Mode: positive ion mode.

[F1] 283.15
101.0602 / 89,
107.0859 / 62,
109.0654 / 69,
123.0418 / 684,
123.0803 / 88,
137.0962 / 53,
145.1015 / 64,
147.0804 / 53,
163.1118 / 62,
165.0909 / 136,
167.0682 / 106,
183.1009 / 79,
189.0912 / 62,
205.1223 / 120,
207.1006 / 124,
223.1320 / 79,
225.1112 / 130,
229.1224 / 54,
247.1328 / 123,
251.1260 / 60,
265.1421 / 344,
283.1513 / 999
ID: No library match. No formula scored well. By mass alone: 145.1015 C11H13+, 109.0654 C7H9O+, 107.0859 C8H11+, 101.0602 C5H9O2+. It comes off at 2.4 min.

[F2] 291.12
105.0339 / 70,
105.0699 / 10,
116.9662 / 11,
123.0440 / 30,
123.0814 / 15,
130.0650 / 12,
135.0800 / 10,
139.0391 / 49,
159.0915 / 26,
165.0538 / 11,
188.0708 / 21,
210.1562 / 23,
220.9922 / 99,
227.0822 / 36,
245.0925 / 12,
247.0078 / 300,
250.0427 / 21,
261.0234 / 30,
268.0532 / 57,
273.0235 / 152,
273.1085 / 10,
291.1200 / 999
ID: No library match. No formula scored well. By mass alone: 159.0915 C10H11N2+, 139.0391 C7H7O3+, 123.0440 C7H7O2+. It comes off at 2.3 min.

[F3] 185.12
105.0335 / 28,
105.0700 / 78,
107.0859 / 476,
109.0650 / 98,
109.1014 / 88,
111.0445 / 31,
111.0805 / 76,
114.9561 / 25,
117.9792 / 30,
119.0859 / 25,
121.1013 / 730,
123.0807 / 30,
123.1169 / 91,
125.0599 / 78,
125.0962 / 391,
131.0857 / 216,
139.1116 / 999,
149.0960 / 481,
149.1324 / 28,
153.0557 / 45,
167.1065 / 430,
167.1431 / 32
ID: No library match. No formula scored well. By mass alone: 131.0857 C10H11+. It comes off at 2.2 min.

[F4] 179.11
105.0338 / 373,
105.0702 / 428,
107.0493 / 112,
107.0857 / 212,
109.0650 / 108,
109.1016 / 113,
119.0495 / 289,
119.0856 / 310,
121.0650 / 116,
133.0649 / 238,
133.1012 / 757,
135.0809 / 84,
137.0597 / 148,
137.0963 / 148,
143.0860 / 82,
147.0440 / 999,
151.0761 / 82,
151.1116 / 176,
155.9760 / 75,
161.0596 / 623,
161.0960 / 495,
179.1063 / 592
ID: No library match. No formula scored well. It comes off at 2.3 min.

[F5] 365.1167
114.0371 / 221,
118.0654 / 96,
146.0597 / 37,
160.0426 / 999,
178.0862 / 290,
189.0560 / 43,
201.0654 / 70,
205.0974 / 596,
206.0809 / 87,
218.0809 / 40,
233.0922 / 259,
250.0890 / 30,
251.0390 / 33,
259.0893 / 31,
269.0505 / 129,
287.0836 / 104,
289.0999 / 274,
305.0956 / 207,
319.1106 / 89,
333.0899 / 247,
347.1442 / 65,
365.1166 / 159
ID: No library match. No formula scored well. By mass alone: 118.0654 C8H8N+. It comes off at 2.3 min.

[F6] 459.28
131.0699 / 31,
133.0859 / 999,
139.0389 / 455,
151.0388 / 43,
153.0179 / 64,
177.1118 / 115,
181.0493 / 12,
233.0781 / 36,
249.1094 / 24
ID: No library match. No formula scored well. By mass alone: 139.0389 C7H7O3+, 133.0859 C6H13O3+. Often a marker: 133.0859 (polyethylene glycol unit); isomers are possible. It comes off at 2.4 min.

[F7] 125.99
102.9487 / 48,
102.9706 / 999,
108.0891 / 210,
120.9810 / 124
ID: Likely inorganic or metal-containing ion. Confidence 0.80. It comes off at 2.4 min.

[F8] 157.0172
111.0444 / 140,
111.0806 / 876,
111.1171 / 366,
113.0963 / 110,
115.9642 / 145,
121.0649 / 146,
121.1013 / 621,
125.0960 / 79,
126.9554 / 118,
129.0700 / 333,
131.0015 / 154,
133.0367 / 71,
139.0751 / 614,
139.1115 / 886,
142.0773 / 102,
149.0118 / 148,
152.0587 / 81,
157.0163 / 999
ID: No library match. No formula scored well. It comes off at 2.2 min.

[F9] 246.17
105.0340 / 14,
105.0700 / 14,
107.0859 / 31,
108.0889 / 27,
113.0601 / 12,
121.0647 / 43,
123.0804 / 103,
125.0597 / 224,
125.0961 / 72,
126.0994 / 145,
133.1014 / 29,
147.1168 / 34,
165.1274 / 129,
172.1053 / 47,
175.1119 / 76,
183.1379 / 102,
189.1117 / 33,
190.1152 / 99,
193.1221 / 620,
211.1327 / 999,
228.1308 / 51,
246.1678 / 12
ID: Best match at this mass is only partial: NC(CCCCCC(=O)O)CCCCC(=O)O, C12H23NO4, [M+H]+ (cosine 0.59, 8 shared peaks). No formula scored well. By mass alone: 125.0961 C8H13O+. It comes off at 2.3 min.

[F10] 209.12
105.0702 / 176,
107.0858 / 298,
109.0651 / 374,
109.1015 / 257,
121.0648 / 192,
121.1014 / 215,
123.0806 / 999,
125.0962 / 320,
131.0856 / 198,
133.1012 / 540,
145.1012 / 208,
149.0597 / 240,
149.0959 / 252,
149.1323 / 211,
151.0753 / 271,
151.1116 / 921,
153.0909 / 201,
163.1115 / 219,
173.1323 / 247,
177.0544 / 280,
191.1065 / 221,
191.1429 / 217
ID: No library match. No formula scored well. It comes off at 2.3 min.

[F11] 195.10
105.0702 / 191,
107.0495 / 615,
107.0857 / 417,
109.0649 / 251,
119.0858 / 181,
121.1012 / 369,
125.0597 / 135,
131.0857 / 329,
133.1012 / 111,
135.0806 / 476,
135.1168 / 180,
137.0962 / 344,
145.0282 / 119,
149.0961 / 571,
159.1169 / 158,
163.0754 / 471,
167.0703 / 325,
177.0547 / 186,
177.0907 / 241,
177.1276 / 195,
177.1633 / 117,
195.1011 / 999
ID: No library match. No formula scored well. By mass alone: 149.0961 C10H13O+, 137.0962 C9H13O+, 135.1168 C10H15+, 135.0806 C9H11O+, 133.1012 C10H13+, 131.0857 C10H11+, 125.0597 C7H9O2+, 121.1012 C9H13+, 119.0858 C9H11+, 109.0649 C7H9O+, 107.0857 C8H11+, 107.0495 C7H7O+, 105.0702 C8H9+. It comes off at 2.4 min.

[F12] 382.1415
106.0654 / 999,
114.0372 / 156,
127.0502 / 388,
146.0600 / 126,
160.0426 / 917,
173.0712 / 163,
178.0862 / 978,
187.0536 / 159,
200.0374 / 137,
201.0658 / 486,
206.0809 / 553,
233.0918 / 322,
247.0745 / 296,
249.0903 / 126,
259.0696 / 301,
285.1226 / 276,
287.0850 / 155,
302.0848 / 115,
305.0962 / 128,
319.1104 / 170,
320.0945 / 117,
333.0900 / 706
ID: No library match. No formula scored well. By mass alone: 127.0502 C5H7N2O2+, 106.0654 C7H8N+. It comes off at 2.2 min.

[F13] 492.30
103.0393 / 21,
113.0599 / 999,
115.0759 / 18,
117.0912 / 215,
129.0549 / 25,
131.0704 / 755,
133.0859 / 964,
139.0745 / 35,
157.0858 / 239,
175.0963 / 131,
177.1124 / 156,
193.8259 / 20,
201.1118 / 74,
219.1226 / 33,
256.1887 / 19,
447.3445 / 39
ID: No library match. No formula scored well. By mass alone: 157.0858 C8H13O3+, 133.0859 C6H13O3+, 131.0704 C6H11O3+, 117.0912 C6H13O2+, 113.0599 C6H9O2+. Often a marker: 133.0859 (polyethylene glycol unit); isomers are possible. It comes off at 2.3 min.

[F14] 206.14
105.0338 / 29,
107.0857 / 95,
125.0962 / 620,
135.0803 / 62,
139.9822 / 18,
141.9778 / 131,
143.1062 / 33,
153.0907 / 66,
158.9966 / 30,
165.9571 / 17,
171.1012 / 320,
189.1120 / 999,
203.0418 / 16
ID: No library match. No formula scored well. By mass alone: 135.0803 C9H11O+. It comes off at 2.3 min.

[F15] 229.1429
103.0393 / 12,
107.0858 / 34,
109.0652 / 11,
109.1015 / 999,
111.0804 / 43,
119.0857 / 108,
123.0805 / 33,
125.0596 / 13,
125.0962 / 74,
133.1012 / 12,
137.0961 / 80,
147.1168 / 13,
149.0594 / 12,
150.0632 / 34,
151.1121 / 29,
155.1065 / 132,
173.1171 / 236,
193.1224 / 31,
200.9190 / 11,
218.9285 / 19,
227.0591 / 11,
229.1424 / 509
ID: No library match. No formula scored well. By mass alone: 137.0961 C9H13O+, 125.0962 C8H13O+, 109.1015 C8H13+. It comes off at 2.4 min.

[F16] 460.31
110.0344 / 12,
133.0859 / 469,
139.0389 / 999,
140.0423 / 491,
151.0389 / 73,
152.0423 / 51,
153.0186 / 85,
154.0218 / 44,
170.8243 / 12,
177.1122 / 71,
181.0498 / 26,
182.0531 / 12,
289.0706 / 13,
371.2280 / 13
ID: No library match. No formula scored well. By mass alone: 139.0389 C7H7O3+, 133.0859 C6H13O3+. Often a marker: 133.0859 (polyethylene glycol unit); isomers are possible. It comes off at 2.3 min.

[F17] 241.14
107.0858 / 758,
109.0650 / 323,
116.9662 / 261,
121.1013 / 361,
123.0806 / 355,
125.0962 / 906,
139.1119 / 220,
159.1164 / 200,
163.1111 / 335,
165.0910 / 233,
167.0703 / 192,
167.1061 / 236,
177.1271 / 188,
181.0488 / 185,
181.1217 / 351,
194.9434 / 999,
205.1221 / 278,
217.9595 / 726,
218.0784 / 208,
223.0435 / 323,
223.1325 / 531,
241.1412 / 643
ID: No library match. No formula scored well. It comes off at 2.3 min.

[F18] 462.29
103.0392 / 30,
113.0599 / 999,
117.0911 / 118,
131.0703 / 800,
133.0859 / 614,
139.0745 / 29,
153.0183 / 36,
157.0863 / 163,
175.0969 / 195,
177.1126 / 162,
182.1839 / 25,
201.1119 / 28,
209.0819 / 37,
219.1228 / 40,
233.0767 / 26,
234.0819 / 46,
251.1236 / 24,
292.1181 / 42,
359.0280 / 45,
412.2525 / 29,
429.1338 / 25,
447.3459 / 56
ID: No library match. No formula scored well. By mass alone: 157.0863 C8H13O3+, 133.0859 C6H13O3+, 131.0703 C6H11O3+, 117.0911 C6H13O2+, 113.0599 C6H9O2+. Often a marker: 133.0859 (polyethylene glycol unit); isomers are possible. It comes off at 2.3 min.

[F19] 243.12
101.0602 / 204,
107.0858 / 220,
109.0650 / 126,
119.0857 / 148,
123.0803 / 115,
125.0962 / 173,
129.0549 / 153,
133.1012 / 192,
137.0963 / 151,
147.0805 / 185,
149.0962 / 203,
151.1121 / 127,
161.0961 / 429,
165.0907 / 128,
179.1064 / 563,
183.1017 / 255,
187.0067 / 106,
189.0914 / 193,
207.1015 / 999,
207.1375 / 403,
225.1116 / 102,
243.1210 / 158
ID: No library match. No formula scored well. By mass alone: 133.1012 C10H13+, 119.0857 C9H11+, 107.0858 C8H11+, 101.0602 C5H9O2+. It comes off at 2.3 min.

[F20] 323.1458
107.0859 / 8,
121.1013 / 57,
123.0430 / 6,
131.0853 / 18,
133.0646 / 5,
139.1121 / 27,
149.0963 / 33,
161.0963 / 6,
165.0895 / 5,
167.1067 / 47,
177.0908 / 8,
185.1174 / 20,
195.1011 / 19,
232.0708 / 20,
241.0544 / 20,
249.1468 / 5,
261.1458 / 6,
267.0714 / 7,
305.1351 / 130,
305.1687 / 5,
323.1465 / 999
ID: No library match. No formula scored well. By mass alone: 149.0963 C10H13O+, 139.1121 C9H15O+, 131.0853 C10H11+, 121.1013 C9H13+, 107.0859 C8H11+. It comes off at 2.2 min.

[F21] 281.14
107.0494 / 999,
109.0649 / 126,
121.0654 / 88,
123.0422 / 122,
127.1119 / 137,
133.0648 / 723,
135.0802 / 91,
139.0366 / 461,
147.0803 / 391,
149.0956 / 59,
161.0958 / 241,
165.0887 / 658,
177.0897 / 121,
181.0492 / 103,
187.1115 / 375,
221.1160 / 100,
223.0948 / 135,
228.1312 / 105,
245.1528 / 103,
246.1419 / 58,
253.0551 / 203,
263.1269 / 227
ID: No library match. No formula scored well. By mass alone: 127.1119 C8H15O+, 121.0654 C8H9O+, 109.0649 C7H9O+, 107.0494 C7H7O+. It comes off at 2.3 min.

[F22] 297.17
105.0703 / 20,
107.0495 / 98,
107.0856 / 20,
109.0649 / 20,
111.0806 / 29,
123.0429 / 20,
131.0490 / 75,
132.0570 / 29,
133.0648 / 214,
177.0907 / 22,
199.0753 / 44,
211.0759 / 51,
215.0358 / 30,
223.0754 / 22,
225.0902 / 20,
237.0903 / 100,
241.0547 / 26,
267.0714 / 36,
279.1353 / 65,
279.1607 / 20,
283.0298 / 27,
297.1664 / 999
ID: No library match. No formula scored well. By mass alone: 111.0806 C7H11O+, 109.0649 C7H9O+, 107.0856 C8H11+, 107.0495 C7H7O+, 105.0703 C8H9+. It comes off at 2.3 min.

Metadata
The study covers: Homo sapiens, Felis catus
Acquired on: qExactive
Sample: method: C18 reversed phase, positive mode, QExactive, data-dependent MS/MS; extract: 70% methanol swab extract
Project: Fermentation Festival Samples GNPS
